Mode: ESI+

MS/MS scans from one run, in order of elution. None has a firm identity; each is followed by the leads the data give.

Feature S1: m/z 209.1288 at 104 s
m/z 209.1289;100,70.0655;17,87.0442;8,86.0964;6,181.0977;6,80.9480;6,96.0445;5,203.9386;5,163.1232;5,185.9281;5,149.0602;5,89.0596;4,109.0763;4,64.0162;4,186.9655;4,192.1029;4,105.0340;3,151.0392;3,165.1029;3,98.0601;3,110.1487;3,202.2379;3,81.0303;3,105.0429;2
Best ion formula, uncertain: C11H17N2O2+. (p = 0.87).
Peaks: 209.1289 = C11H17N2O2+ (precursor) | 192.1029 = C11H14NO2+ (NH3 lost) | 181.0977 = C9H13N2O2+ (C2H4 lost) | 165.1029 = C9H13N2O+ (C2H4O lost) | 163.1232 = C10H15N2+ (CH2O2 lost) | 149.0602 = C9H9O2+ (C2H8N2 lost) | 109.0763 = C6H9N2+ | 105.0340 = C7H5O+ | 98.0601 = C5H8NO+ | 96.0445 = C5H6NO+ | 87.0442 = C4H7O2+ | 86.0964 = C5H12N+ | 70.0655 = C4H8N+

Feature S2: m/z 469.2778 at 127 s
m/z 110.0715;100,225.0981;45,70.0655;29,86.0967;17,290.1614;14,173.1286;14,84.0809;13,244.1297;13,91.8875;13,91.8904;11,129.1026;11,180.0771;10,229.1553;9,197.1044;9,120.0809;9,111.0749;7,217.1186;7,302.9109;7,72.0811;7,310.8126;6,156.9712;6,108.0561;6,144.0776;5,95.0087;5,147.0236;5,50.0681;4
Best ion formula, uncertain: C21H37N6O6+. This spectrum alone may not be enough to confirm it. (p = 0.65).
Possible structures for C21H36N6O6 [M+H]+ (probability): CC(NC(=O)C1CCCN1)C(=O)NCC(=O)N1CCCC1C(=O)NC(CCCCN)C(=O)O (in silico) (0.12) | not listed (0.88)
Peaks: 290.1614 = C14H20N5O2+ | 244.1297 = C10H18N3O4+ | 229.1553 = C11H21N2O3+ | 225.0981 = C9H13N4O3+ | 217.1186 = C9H17N2O4+ | 197.1044 = C8H13N4O2+ | 180.0771 = C8H10N3O2+ | 173.1286 = C8H17N2O2+ | 144.0776 = C5H10N3O2+ | 129.1026 = C6H13N2O+ | 120.0809 = C8H10N+ | 110.0715 = C5H8N3+ | 108.0561 = C5H6N3+ | 86.0967 = C5H12N+ | 84.0809 = C5H10N+ | 72.0811 = C4H10N+ | 70.0655 = C4H8N+

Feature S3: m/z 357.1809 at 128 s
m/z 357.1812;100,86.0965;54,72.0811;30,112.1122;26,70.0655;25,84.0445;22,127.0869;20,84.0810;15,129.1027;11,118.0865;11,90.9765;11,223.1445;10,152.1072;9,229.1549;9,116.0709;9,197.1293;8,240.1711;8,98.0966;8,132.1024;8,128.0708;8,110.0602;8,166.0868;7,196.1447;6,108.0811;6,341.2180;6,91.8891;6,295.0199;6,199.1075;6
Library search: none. Candidate ion formulas, none certain: C20H25N2O4+ (score 0.78, explains 92%). The first would be C20H24N2O4 as [M+H]+. Under C20H25N2O4+: main product ions: 223.1445 C12H19N2O2+, 199.1075 C9H15N2O3+, 197.1293 C10H17N2O2+, 166.0868 C9H12NO2+, 152.1072 C9H14NO+, 132.1024 C6H14NO2+, 129.1027 C6H13N2O+, 128.0708 C6H10NO2+, 127.0869 C6H11N2O+, 118.0865 C5H12NO2+, 116.0709 C5H10NO2+, 112.1122 C7H14N+, 110.0602 C6H8NO+, 108.0811 C7H10N+, 98.0966 C6H12N+, 86.0965 C5H12N+, 84.0810 C5H10N+, 84.0445 C4H6NO+, 72.0811 C4H10N+, 70.0655 C4H8N+.
